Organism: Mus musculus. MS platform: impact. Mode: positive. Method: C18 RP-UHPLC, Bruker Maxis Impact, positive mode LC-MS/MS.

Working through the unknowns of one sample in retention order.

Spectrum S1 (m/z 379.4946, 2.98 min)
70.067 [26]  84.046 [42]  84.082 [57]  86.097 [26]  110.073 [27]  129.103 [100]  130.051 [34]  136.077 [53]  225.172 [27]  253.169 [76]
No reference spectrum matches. No formula scored well. By mass alone: 86.097 C5H12N+. Possible markers: 86.097 (leucine or isoleucine immonium).

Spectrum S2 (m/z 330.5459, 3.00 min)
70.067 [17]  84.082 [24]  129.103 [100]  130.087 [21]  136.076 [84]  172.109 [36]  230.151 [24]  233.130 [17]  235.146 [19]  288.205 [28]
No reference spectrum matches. No formula scored well.

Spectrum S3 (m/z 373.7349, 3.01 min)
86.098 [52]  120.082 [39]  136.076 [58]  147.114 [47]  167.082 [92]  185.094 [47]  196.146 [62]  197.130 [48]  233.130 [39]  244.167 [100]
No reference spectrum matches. No formula scored well. By mass alone: 136.076 C8H10NO+. Possible markers: 136.076 (tyrosine immonium).

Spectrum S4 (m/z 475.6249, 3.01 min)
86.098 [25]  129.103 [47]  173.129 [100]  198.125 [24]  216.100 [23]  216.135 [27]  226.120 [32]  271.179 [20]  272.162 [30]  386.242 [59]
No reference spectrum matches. No formula scored well.

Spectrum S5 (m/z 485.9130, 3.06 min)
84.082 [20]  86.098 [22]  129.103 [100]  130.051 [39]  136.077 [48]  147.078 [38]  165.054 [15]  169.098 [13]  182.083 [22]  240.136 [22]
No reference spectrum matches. No formula scored well.

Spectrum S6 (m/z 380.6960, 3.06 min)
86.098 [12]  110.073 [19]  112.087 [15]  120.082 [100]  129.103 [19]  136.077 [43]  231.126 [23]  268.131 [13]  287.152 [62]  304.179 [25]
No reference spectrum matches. No formula scored well.

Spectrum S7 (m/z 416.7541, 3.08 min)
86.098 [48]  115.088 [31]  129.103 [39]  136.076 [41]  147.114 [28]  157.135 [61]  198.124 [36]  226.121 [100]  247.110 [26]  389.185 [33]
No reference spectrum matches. No formula scored well. By mass alone: 136.076 C8H10NO+. Possible markers: 136.076 (tyrosine immonium).

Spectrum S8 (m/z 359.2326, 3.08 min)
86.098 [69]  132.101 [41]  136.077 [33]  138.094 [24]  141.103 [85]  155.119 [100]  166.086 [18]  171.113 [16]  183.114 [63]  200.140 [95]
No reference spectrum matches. No formula scored well.

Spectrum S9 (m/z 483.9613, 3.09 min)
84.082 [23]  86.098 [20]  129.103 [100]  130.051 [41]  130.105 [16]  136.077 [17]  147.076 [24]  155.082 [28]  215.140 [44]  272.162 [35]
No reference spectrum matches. No formula scored well.

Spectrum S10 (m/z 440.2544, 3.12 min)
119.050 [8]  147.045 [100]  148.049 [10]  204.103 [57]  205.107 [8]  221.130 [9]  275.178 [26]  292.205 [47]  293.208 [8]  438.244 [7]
Composition C25H34N3O4+; not identified further. This scan alone may not settle the call.

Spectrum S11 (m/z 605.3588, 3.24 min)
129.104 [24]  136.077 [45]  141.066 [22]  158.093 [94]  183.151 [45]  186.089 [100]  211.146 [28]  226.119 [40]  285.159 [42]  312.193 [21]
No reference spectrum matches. No formula scored well.

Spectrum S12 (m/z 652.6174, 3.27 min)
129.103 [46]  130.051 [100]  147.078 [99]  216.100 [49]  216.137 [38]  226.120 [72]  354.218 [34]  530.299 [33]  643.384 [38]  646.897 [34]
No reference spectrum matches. No formula scored well.

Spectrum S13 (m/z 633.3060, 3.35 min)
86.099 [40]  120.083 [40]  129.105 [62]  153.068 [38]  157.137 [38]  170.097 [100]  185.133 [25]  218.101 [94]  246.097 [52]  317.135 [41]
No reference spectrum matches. No formula scored well. By mass alone: 170.097 C12H12N+.

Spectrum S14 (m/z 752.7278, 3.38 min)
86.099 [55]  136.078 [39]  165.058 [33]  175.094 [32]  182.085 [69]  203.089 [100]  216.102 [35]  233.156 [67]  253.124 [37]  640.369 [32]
Tentative composition C51H94NO2+. Much of the strong signal is not assigned to this ion.

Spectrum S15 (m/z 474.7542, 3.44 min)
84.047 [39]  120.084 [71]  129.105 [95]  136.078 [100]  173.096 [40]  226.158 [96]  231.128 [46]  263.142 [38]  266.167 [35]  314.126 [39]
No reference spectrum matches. No formula scored well.
